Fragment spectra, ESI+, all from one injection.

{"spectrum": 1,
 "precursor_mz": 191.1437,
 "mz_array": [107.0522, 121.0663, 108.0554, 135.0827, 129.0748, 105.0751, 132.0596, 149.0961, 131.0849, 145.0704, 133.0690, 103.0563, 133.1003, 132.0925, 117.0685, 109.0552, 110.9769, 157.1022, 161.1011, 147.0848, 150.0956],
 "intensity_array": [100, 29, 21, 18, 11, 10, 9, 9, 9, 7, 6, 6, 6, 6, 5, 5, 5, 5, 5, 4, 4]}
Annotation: Ion formula C13H19O+; adduct and structure open. A better scan would help confirm this. Much of the strong signal is not assigned to this ion. Elutes at 316 s.

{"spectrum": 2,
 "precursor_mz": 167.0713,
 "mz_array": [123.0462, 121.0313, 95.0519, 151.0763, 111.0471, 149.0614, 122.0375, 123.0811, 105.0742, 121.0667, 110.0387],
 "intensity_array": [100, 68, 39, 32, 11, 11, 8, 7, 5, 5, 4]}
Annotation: Ion formula probably C9H11O3+. Much of the strong signal is not assigned to this ion. Elutes at 323 s.

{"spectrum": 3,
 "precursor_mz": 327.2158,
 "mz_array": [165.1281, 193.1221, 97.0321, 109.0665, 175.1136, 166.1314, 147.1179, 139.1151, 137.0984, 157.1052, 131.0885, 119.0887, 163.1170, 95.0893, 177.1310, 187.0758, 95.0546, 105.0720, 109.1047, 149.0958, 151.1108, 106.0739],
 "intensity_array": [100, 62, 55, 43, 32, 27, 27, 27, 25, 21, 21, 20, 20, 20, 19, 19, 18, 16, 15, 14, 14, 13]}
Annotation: Ion formula probably C18H31O5+. A better scan would help confirm this. Much of the strong signal is not assigned to this ion. Elutes at 325 s.

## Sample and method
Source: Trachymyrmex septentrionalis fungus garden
Acquired on: maXis
Study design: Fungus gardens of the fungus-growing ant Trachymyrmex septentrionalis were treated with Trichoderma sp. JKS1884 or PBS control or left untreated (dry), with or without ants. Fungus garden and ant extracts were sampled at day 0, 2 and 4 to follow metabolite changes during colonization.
This injection: treatment: untreated (dry); time: day 4; material: fungus garden; extract: dichloromethane:methanol 2:1
Dataset: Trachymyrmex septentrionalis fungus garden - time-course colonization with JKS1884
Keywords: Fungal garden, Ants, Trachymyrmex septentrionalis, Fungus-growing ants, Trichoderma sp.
